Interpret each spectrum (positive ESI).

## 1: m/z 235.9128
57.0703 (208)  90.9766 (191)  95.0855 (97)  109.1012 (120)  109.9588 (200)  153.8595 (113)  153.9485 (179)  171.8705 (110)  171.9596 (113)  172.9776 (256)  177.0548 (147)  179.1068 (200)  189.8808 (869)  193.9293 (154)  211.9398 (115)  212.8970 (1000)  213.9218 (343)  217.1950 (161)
Reads as inorganic or metal-containing ion. tR 4.5 min.

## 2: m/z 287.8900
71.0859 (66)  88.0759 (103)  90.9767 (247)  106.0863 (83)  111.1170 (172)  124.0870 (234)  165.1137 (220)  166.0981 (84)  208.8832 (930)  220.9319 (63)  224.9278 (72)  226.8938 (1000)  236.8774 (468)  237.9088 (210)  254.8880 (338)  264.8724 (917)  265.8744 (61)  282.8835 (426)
Reads as inorganic or metal-containing ion. tR 4.6 min.

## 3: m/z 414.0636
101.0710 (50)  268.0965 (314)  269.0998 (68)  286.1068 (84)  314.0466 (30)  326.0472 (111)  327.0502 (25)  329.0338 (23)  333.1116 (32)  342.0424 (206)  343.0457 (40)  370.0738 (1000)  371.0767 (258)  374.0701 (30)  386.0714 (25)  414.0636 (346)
Neutral losses: CO2 to 370.0738. By mass alone: 101.0710 C4H9N2O+. Candidate ion formulas, none certain: C12H20N3O9S2+ (85% of fragment height). tR 4.7 min.

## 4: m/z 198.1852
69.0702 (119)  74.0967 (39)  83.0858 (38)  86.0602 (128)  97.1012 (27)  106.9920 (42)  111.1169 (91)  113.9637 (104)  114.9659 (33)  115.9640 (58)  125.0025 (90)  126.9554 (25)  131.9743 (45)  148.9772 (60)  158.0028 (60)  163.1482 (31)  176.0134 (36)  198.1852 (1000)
C12H24NO+; most likely C12H23NO as [M+H]+. No structure assigned. tR 4.8 min.

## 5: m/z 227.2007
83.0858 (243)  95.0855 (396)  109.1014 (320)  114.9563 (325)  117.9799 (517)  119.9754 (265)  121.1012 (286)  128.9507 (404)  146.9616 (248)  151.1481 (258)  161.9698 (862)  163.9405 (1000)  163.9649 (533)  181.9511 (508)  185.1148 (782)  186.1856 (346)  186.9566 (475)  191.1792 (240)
C14H27O2+; most likely C14H26O2 as [M+H]+. No structure assigned. Some main peaks are unassigned, so the spectrum may be mixed. tR 4.9 min.

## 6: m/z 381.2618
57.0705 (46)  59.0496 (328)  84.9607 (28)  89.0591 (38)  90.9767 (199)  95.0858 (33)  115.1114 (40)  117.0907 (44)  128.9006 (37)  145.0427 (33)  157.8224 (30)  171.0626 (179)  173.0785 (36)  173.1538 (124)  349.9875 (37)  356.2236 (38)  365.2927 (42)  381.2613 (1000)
C20H38NaO5+; most likely C20H38O5 as [M+Na]+. No structure assigned. This ion alone may not settle the call. tR 4.9 min.
Peak formulas, by exact mass: 57.0705: C4H9+ | 59.0496: C3H7O+ | 95.0858: C7H11+ | 115.1114: C7H15O+ | 117.0907: C6H13O2+ | 171.0626: C6H12NaO4+ | 173.0785: C6H14NaO4+ | 173.1538: C10H21O2+ | 381.2613: C20H38NaO5+ precursor

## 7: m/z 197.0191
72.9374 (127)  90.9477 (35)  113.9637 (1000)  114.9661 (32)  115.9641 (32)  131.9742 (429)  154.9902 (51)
Reads as inorganic or metal-containing ion. tR 4.9 min.

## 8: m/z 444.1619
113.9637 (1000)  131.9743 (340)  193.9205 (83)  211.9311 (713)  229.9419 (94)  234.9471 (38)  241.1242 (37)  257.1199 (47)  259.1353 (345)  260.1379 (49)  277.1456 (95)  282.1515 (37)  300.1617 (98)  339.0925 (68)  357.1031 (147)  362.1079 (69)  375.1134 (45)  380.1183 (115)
Likely iron adduct ion: FeC18H34N3O4S+. tR 5.0 min.

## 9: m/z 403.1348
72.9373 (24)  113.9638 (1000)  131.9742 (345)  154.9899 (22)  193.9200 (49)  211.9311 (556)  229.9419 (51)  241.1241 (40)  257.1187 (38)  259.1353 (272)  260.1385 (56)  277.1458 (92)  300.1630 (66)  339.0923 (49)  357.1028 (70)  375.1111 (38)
Likely iron adduct ion: FeC16H31N2O4S+. tR 5.0 min.

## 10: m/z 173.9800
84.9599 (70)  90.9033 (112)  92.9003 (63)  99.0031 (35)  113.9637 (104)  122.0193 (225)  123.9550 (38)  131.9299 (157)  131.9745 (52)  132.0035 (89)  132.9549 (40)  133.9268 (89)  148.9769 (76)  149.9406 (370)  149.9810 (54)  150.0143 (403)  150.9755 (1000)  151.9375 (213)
Reads as inorganic or metal-containing ion. tR 5.0 min.

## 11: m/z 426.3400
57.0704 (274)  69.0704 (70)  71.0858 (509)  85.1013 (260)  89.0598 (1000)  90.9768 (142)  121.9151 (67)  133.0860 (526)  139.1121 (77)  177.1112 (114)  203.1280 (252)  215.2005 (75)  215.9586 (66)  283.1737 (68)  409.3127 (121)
Tentatively CCCCCCCCCOCCOCCOCCOCCOCCOCCO or a related isomer (C21H44O7, [M+NH4]+). Class: Organooxygen compounds. tR 5.1 min.
Candidates for C21H44O7 [M+NH4]+, with the chance of each: CCCCCCCCCOCCOCCOCCOCCOCCOCCO: 0.37 | CC(C)CCCCCCOCCOCCOCCOCCOCCOCCO (in silico): 0.04 | other: 0.59
Peak formulas, by exact mass: 57.0704: C4H9+ | 69.0704: C5H9+ | 71.0858: C5H11+ | 85.1013: C6H13+ | 89.0598: C4H9O2+ | 133.0860: C6H13O3+ | 139.1121: C9H15O+ | 177.1112: C8H17O4+ | 203.1280: C10H19O4+ | 215.2005: C13H27O2+ | 283.1737: C12H27O7+ loss of C9H21N | 409.3127: C21H45O7+ loss of NH3

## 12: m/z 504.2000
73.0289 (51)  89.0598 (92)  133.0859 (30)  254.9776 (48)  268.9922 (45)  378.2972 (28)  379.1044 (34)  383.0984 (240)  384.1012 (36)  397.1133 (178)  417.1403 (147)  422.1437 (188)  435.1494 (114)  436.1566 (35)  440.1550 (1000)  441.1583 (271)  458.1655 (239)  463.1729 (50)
By mass alone: 89.0598 C4H9O2+, 73.0289 C3H5O2+. tR 5.1 min.

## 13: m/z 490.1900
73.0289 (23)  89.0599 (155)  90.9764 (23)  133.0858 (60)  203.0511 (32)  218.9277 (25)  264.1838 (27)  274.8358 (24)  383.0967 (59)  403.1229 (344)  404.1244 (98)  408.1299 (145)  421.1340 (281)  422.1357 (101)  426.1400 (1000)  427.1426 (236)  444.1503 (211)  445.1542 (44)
Neutral losses: C2H6O to 444.1503. By mass alone: 89.0599 C4H9O2+. tR 5.2 min.

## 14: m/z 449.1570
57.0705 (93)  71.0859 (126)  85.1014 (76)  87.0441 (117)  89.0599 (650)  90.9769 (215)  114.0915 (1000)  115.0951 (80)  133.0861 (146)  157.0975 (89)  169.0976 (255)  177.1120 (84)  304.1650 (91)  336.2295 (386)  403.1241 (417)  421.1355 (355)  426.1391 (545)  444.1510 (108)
By mass alone: 89.0599 C4H9O2+, 87.0441 C4H7O2+, 85.1014 C6H13+, 71.0859 C5H11+, 57.0705 C4H9+. tR 5.2 min.

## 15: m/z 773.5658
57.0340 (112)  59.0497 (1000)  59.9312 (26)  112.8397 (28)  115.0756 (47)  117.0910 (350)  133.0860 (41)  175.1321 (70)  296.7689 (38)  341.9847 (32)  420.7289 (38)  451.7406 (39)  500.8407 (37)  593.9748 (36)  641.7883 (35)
[M+H]+ of C39H80O14, probably CC(O)COC(C)COC(C)COC(C)COC(C)COC(C)COC(C)COC(C)COC(C)COC(C)COC(C)COC(C)COC(C)CO. Class: Organooxygen compounds. tR 5.2 min.
Candidates for C39H80O14 [M+H]+, with the chance of each: CC(O)COC(C)COC(C)COC(C)COC(C)COC(C)COC(C)COC(C)COC(C)COC(C)COC(C)COC(C)COC(C)CO: 0.75 | other: 0.25
Peak formulas, by exact mass: 57.0340: C3H5O+ | 59.0497: C3H7O+ | 115.0756: C6H11O2+ | 117.0910: C6H13O2+ | 133.0860: C6H13O3+ | 175.1321: C9H19O3+

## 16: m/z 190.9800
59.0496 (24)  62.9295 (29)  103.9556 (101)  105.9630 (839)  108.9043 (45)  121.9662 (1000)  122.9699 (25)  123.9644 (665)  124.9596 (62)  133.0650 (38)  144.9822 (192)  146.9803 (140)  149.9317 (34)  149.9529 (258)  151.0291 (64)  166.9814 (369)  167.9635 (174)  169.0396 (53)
Reads as inorganic or metal-containing ion. tR 5.3 min.

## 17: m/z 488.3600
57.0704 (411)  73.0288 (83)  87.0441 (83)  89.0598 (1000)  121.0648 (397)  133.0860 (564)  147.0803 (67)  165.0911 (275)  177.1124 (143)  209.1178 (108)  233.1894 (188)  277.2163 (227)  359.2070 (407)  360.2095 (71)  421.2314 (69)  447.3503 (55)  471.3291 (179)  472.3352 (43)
[M+NH4]+ of C26H46O7, probably CC(C)(C)CC(C)(C)c1ccc(OCCOCCOCCOCCOCCOCCO)cc1. tR 5.3 min.
Candidates for C26H46O7 [M+NH4]+, with the chance of each: CC(C)(C)CC(C)(C)c1ccc(OCCOCCOCCOCCOCCOCCO)cc1: 0.77 | other: 0.23
Peak formulas, by exact mass: 57.0704: C4H9+ | 73.0288: C3H5O2+ | 87.0441: C4H7O2+ | 121.0648: C8H9O+ | 147.0803: C10H11O+ | 165.0911: C10H13O2+ | 209.1178: C12H17O3+ | 233.1894: C16H25O+ | 359.2070: C18H31O7+ loss of C8H19N | 471.3291: C26H47O7+ loss of NH3

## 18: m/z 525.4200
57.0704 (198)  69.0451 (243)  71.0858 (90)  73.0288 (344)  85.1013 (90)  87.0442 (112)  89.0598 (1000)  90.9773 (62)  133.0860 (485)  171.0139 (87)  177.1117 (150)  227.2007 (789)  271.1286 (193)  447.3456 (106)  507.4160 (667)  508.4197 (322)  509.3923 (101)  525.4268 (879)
By mass alone: 89.0598 C4H9O2+, 87.0442 C4H7O2+, 85.1013 C6H13+, 73.0288 C3H5O2+, 71.0858 C5H11+, 69.0451 C3H5N2+, 57.0704 C4H9+. tR 5.4 min.

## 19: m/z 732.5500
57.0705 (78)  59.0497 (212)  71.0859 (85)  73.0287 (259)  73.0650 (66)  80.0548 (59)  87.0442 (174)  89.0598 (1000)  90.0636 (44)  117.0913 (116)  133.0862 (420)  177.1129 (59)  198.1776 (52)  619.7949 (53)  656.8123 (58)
Tentatively CCCCCCCCCCCCOCCOCCOCCOCCOCCOCCOCCOCCOCCOCCOCCOCCO or a related isomer (C36H74O13, [M+NH4]+). Class: Organooxygen compounds. tR 5.5 min.
Candidates for C36H74O13 [M+NH4]+, with the chance of each: CCCCCCCCCCCCOCCOCCOCCOCCOCCOCCOCCOCCOCCOCCOCCOCCO: 0.52 | other: 0.48
Peak formulas, by exact mass: 57.0705: C4H9+ | 59.0497: C3H7O+ | 71.0859: C5H11+ | 73.0287: C3H5O2+ | 73.0650: C4H9O+ | 87.0442: C4H7O2+ | 89.0598: C4H9O2+ | 117.0913: C6H13O2+ | 133.0862: C6H13O3+ | 177.1129: C8H17O4+

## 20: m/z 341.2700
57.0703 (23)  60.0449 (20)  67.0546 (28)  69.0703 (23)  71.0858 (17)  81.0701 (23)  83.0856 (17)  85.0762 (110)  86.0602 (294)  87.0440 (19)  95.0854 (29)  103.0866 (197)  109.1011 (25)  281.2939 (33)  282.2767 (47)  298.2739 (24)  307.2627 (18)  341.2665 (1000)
By mass alone: 109.1011 C8H13+, 103.0866 C4H11N2O+, 87.0440 C4H7O2+, 86.0602 C4H8NO+, 85.0762 C4H9N2+, 83.0856 C6H11+, 81.0701 C6H9+, 71.0858 C5H11+, 69.0703 C5H9+, 67.0546 C5H7+, 60.0449 C2H6NO+, 57.0703 C4H9+. tR 5.5 min.

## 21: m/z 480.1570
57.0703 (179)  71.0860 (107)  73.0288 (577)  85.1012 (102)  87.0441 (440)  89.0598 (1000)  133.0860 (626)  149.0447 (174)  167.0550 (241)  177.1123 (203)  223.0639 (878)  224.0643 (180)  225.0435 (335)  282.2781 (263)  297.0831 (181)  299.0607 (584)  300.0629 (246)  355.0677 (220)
Best ion formula, uncertain: C23H25F3N3O3S+. This ion alone may not settle the call. tR 5.6 min.
Peak formulas, by exact mass: 57.0703: C4H9+ | 71.0860: C5H11+ | 73.0288: C3H5O2+ | 85.1012: C6H13+ | 87.0441: C4H7O2+

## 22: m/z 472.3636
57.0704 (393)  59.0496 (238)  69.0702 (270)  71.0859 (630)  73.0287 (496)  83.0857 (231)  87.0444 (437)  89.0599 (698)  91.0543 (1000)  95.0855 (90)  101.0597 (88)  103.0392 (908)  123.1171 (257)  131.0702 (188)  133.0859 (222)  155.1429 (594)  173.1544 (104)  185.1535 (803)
Best ion formula, uncertain: C26H50NO6+. This spectrum alone may not be enough to confirm it. tR 5.6 min.
Peak formulas, by exact mass: 57.0704: C4H9+ | 59.0496: C3H7O+ | 69.0702: C5H9+ | 71.0859: C5H11+ | 73.0287: C3H5O2+ | 83.0857: C6H11+ | 87.0444: C4H7O2+ | 91.0543: C7H7+ | 95.0855: C7H11+ | 101.0597: C5H9O2+ | 103.0392: C4H7O3+ | 123.1171: C9H15+ | 131.0702: C6H11O3+ | 155.1429: C10H19O+ | 173.1544: C10H21O2+ | 185.1535: C11H21O2+

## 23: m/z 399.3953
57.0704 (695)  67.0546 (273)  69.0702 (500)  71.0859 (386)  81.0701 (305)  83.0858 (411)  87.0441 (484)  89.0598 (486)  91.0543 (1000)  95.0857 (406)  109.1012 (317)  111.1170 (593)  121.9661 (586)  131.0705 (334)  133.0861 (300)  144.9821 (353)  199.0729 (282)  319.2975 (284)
By mass alone: 111.1170 C8H15+, 109.1012 C8H13+, 95.0857 C7H11+, 91.0543 C7H7+, 89.0598 C4H9O2+, 87.0441 C4H7O2+, 83.0858 C6H11+, 81.0701 C6H9+, 71.0859 C5H11+, 69.0702 C5H9+, 67.0546 C5H7+, 57.0704 C4H9+. tR 5.7 min.

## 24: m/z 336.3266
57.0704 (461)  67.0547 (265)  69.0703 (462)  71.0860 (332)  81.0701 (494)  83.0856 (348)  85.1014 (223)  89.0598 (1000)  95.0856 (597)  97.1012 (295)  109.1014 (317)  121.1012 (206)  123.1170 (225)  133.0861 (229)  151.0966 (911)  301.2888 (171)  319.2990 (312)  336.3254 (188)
Ion formula C22H42NO+; adduct and structure open. A better scan would help confirm this. tR 5.7 min.
Peak formulas, by exact mass: 57.0704: C4H9+ | 67.0547: C5H7+ | 69.0703: C5H9+ | 71.0860: C5H11+ | 81.0701: C6H9+ | 83.0856: C6H11+ | 85.1014: C6H13+ | 95.0856: C7H11+ | 97.1012: C7H13+ | 109.1014: C8H13+ | 121.1012: C9H13+ | 123.1170: C9H15+ | 301.2888: C22H37+ loss of H2O + NH3 | 319.2990: C22H39O+ loss of NH3 | 336.3254: C22H42NO+ precursor

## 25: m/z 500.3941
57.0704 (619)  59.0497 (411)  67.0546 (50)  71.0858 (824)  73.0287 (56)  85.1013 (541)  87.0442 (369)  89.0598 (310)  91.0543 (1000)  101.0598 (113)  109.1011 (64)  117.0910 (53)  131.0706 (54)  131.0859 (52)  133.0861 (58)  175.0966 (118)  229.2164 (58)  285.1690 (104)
Best ion formula, uncertain: C28H54NO6+. This ion alone may not settle the call. tR 5.8 min.
Peak formulas, by exact mass: 57.0704: C4H9+ | 59.0497: C3H7O+ | 67.0546: C5H7+ | 71.0858: C5H11+ | 73.0287: C3H5O2+ | 85.1013: C6H13+ | 87.0442: C4H7O2+ | 91.0543: C7H7+ | 101.0598: C5H9O2+ | 109.1011: C8H13+ | 117.0910: C6H13O2+ | 131.0706: C6H11O3+ | 131.0859: C10H11+ | 175.0966: C8H15O4+ | 229.2164: C14H29O2+ | 285.1690: C15H25O5+

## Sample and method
MS platform: Q Exactive
Material: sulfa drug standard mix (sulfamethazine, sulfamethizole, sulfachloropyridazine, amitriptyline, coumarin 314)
Run type: standard
Study: ONR RatStudy
